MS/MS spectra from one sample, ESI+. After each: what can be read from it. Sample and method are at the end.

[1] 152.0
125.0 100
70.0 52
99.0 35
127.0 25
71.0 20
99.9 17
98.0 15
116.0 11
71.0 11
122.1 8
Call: Likely inorganic or metal-containing ion. Estimated probability 0.80. RT 12.1 min.

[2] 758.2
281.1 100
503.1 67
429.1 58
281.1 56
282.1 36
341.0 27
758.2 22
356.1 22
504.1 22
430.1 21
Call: Likely siloxane background ion. A better scan would help confirm this. Estimated probability 0.87. RT 15.3 min.

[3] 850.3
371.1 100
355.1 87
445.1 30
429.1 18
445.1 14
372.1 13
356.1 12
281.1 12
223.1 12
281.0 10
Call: Likely siloxane background ion. A better scan would help confirm this. Estimated probability 0.93. RT 14.2 min.

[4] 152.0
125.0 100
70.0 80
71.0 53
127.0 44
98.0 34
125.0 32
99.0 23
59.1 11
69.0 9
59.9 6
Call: Likely inorganic or metal-containing ion. Estimated probability 0.80. RT 11.6 min.

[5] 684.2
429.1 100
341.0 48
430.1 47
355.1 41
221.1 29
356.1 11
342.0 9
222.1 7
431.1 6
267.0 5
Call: Likely siloxane background ion. Estimated probability 0.95. RT 14.4 min.

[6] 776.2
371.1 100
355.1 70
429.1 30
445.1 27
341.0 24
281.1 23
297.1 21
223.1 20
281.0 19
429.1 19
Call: Likely siloxane background ion. A better scan would help confirm this. Estimated probability 0.93. RT 13.7 min.

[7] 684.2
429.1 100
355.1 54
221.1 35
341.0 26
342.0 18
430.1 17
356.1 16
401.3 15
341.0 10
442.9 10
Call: Likely siloxane background ion. A better scan would help confirm this. Estimated probability 0.93. RT 14.1 min.

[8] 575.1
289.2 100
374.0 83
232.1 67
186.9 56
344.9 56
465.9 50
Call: Likely inorganic or metal-containing ion. Estimated probability 0.65. RT 11.9 min.

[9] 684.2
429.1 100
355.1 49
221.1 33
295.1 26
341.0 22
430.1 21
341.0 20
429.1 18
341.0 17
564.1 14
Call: Likely siloxane background ion. A better scan would help confirm this. Estimated probability 0.93. RT 14.1 min.

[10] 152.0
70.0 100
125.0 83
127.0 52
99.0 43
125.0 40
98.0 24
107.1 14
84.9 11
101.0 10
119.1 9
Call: Likely inorganic or metal-containing ion. Estimated probability 0.80. RT 11.6 min.

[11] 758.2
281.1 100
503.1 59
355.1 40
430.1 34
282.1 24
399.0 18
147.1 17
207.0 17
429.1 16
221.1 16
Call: Likely siloxane background ion. Estimated probability 0.95. RT 14.8 min.

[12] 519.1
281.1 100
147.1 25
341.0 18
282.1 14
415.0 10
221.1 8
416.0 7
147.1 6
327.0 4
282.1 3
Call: Likely siloxane background ion. Estimated probability 0.95. RT 11.9 min.

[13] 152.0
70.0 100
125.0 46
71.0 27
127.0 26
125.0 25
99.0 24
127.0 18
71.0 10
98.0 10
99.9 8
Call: Likely inorganic or metal-containing ion. Estimated probability 0.80. RT 11.9 min.

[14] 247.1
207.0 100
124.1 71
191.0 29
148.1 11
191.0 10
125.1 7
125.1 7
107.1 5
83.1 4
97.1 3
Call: Likely siloxane background ion. Estimated probability 0.95. RT 11.9 min.

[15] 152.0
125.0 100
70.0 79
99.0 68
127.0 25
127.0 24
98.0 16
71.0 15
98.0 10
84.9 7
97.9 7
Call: Likely inorganic or metal-containing ion. Estimated probability 0.80. RT 11.9 min.

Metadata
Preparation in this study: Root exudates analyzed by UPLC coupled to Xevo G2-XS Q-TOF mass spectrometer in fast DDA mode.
Run type: pooled QC
Dataset: CoverCrop RootExudates LCMS/MS DDA
